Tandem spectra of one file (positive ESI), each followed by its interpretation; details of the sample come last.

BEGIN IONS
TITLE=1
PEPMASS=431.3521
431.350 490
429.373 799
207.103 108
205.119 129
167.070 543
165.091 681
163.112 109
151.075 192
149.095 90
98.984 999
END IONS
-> Tentative composition C28H47O3+. This scan alone may not settle the call. Observed at 500 s.

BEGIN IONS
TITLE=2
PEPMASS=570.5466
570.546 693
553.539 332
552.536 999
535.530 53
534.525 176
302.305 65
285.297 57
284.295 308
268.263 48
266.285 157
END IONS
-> Tentatively the lipid Cer 35:0;O3 (C35H71NO4, [M+H]+). Confidence 0.52. Observed at 501 s.
Peak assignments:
266.285 C18H36N+
268.263 C17H34NO+
284.295 C18H38NO+
302.305 C18H40NO2+
534.525 C35H68NO2+ (2 H2O lost)
552.536 C35H70NO3+ (H2O lost)
570.546 C35H72NO4+ (precursor)

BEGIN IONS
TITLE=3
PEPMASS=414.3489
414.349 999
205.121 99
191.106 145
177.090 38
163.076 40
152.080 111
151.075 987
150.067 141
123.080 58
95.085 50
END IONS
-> By mass alone: 151.075 C9H11O2+. Candidate ion formulas, none certain: C24H49NO2P+ (score 0.12, explains 58%). Observed at 501 s.

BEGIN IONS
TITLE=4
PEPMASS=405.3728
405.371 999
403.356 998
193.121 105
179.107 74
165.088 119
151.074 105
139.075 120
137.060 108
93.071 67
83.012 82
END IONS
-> Candidate ion formulas, none certain: C27H49O2+ (score 0.73, explains 43%). Under C27H49O2+: peaks explained: 193.121 C12H17O2+, 139.075 C8H11O2+, 137.060 C8H9O2+, 83.012 C4H3O2+. Observed at 502 s.

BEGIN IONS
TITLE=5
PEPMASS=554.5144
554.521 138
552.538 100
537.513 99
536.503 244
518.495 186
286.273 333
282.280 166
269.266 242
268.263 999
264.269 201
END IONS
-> Ion C34H68NO4+, likely [M+H]+ of C34H67NO4; structure open. Likely class: Sphingolipids. Confidence 0.89. Observed at 503 s.
Peak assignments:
264.269 C18H34N+
268.263 C17H34NO+
286.273 C17H36NO2+
536.503 C34H66NO3+ (H2O lost)

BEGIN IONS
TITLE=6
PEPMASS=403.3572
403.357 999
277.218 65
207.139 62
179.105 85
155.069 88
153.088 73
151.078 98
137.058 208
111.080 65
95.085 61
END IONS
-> By mass alone: 111.080 C7H11O+, 95.085 C7H11+. Observed at 504 s.

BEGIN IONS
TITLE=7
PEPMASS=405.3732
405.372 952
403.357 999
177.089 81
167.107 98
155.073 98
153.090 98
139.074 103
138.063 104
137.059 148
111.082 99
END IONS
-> Candidate ion formulas, none certain: C27H49O2+ (score 0.52, explains 43%). Under C27H49O2+: main product ions: 167.107 C10H15O2+, 153.090 C9H13O2+, 137.059 C8H9O2+. Observed at 505 s.

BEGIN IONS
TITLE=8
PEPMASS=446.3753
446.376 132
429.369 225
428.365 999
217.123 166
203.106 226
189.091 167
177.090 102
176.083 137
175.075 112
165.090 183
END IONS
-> Mass differences fit H2O to 428.365. Candidate ion formulas, none certain: C25H53NO3P+ (score 0.18, explains 83%). Observed at 506 s.

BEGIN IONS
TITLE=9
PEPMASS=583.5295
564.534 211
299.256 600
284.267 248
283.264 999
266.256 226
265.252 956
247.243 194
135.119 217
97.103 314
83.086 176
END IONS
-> Tentative composition C36H71O5+. This scan alone may not settle the call. Observed at 506 s.

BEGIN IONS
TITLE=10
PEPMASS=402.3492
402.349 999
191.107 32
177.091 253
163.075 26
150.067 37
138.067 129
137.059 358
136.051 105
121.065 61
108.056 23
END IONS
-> By mass alone: 121.065 C8H9O+. Observed at 507 s.

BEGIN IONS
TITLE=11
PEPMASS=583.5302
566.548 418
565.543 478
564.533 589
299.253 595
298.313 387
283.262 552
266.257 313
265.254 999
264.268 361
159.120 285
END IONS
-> Composition C36H71O5+; not identified further. This scan alone may not settle the call. Much of the strong signal is not assigned to this ion. Observed at 507 s.

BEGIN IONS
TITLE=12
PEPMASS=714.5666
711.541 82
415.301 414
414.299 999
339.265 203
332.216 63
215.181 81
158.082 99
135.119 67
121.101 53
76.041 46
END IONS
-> Tentative composition C44H76NO6+. This scan alone may not settle the call. Confidence 0.90. Observed at 508 s.
Peak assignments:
121.101 C9H13+
414.299 C26H40NO3+

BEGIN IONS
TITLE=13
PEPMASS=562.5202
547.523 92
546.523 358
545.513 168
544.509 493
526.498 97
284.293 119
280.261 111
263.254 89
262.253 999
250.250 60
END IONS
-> Ion C36H68NO3+, likely [M+H]+ of C36H67NO3; structure open. Likely class: Sphingolipids. Confidence 0.82. Observed at 509 s.
Peak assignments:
262.253 C18H32N+
526.498 C36H64NO+ (2 H2O lost)
544.509 C36H66NO2+ (H2O lost)

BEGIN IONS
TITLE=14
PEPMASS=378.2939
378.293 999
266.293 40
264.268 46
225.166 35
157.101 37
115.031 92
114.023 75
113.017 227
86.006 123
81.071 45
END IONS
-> By mass alone: 157.101 C12H13+. Observed at 512 s.

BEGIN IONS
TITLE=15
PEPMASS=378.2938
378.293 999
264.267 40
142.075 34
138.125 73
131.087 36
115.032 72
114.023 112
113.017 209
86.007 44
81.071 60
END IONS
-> Not annotated. Observed at 512 s.

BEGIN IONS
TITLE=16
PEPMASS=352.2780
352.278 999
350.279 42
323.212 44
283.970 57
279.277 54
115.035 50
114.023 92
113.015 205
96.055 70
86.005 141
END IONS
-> By mass alone: 96.055 C4H6N3+. Observed at 513 s.

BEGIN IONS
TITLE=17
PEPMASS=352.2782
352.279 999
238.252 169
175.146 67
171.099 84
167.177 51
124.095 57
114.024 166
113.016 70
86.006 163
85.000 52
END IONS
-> Candidate ion formulas, none certain: C20H38N3S+ (score 0.14, explains 40%). Observed at 513 s.

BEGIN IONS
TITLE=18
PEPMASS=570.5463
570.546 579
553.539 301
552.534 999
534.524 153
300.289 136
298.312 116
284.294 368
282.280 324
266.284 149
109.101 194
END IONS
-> Likely the lipid Cer 35:0;O3 (C35H71NO4, [M+H]+). Confidence 0.76. Observed at 514 s.
Peak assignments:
109.101 C8H13+
266.284 C18H36N+
284.294 C18H38NO+
300.289 C18H38NO2+
534.524 C35H68NO2+ (2 H2O lost)
552.534 C35H70NO3+ (H2O lost)
570.546 C35H72NO4+ (precursor)

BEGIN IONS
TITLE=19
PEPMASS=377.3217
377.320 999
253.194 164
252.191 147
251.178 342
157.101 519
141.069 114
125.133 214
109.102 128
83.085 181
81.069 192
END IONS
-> By mass alone: 157.101 C12H13+, 141.069 C11H9+, 125.133 C9H17+, 83.085 C6H11+. Observed at 514 s.

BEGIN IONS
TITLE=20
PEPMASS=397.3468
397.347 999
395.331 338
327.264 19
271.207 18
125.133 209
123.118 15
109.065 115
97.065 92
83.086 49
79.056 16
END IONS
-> Ion C28H45O+, likely [M+H]+ of C28H44O; structure open. Likely class: Steroids and steroid derivatives. Confidence 0.95. Observed at 517 s.
Candidates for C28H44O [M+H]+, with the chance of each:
45% CC(C)C(C)C=CC(C)C1CCC2C3CCC4=CC(=O)CCC4(C)C3CCC12C
7% CCC(C=CCC1CCC2C3CCC4=CC(=O)CCC4(C)C3CCC12C)C(C)C
5% C=CC(C)CCCC(C)C1CCC2C3CCC4=CC(=O)CCC4(C)C3CCC12C
43% other
Peak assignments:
83.086 C6H11+
97.065 C6H9O+
109.065 C7H9O+
125.133 C9H17+
397.347 C28H45O+ (precursor)

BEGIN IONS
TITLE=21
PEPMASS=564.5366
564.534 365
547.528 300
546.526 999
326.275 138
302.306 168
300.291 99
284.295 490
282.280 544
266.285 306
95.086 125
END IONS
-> Composition C36H70NO3+; not identified further. Observed at 517 s.

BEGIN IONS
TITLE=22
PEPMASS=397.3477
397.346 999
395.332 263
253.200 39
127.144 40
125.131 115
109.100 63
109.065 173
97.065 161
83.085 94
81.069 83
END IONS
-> Ion C28H45O+, likely [M+H]+ of C28H44O; structure open. Likely class: Steroids and steroid derivatives. This scan alone may not settle the call. Confidence 0.87. Observed at 518 s.
Candidates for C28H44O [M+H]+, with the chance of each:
37% CC(C)C(C)C=CC(C)C1CCC2C3CCC4=CC(=O)CCC4(C)C3CCC12C
5% CCC(C=CCC1CCC2C3CCC4=CC(=O)CCC4(C)C3CCC12C)C(C)C
3% CC(C)=CCCC(C)(C)C1CCC2C3CCC4=CC(=O)CCC4(C)C3CCC21C
55% other
Peak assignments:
81.069 C6H9+
83.085 C6H11+
97.065 C6H9O+
109.065 C7H9O+
109.100 C8H13+
397.346 C28H45O+ (precursor)

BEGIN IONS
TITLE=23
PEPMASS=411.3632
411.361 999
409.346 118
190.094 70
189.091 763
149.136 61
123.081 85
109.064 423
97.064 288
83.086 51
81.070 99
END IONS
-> Tentative composition C29H47O+. This scan alone may not settle the call. Confidence 0.68. Observed at 519 s.
Candidates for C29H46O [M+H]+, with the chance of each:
9% Stigmasta-4,22-dien-3-one, CCC(C=CC(C)C1CCC2C3CCC4=CC(=O)CCC4(C)C3CCC12C)C(C)C
6% C=C(CCC(C)C1CCC2C3CCC4=CC(=O)CCC4(C)C3CCC12C)C(C)(C)C
5% CC(C)=C(C)CCC(C)C1CCC2C3C(C)CC4=CC(=O)CCC4(C)C3CCC12C
3% C=C(C)C(C)(C)CCC(C)C1CCC2C3CCC4=CC(=O)CCC4(C)C3CCC12C
77% other
Peak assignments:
81.070 C6H9+
83.086 C6H11+
97.064 C6H9O+
109.064 C7H9O+
123.081 C8H11O+
411.361 C29H47O+ (precursor)

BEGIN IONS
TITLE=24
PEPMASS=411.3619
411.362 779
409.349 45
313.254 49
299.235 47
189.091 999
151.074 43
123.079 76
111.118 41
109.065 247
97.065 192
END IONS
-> Tentative composition C29H47O+. This scan alone may not settle the call. Observed at 519 s.

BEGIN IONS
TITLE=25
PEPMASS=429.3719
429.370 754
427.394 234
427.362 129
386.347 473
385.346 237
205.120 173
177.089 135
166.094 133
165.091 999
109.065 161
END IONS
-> Composition C29H49O2+; not identified further. This scan alone may not settle the call. Confidence 0.94. Observed at 520 s.
Peak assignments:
109.065 C7H9O+
165.091 C10H13O2+
385.346 C27H45O+ (C2H4O lost)
429.370 C29H49O2+ (precursor)

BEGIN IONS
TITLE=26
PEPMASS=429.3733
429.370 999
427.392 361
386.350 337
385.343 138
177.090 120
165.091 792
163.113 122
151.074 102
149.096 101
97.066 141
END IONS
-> Composition C29H49O2+; not identified further. This scan alone may not settle the call. Observed at 521 s.

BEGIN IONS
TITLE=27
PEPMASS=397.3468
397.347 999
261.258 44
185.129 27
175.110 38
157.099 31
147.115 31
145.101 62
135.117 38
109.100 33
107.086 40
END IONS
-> Ion C28H45O+, likely [M+H]+ of C28H44O; structure open. Observed at 521 s.

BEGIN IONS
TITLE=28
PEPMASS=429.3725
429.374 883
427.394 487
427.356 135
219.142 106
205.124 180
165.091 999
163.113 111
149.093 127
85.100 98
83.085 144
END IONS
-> Composition C29H49O2+; not identified further. This scan alone may not settle the call. Observed at 522 s.

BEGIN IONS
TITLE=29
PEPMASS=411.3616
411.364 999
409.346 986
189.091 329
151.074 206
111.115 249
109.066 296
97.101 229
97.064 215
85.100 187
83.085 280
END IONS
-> By mass alone: 97.101 C7H13+, 97.064 C6H9O+, 85.100 C6H13+, 83.085 C6H11+. Observed at 523 s.

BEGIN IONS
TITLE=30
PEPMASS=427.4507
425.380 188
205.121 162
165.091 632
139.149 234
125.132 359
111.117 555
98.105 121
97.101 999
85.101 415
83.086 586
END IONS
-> Tentative composition C28H59O2+. Confidence 0.51. Observed at 524 s.
Candidates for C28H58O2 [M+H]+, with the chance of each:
12% 1,28-Octacosanediol, OCCCCCCCCCCCCCCCCCCCCCCCCCCCCO
88% other
Peak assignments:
83.086 C6H11+
85.101 C6H13+
97.101 C7H13+
111.117 C8H15+
125.132 C9H17+

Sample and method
Sample origin: Homo sapiens
Mass spectrometer: maXis
Material: feces (swab extract)
Extract: 90% ethanol
Dataset: AMG 500 09202016
Accession: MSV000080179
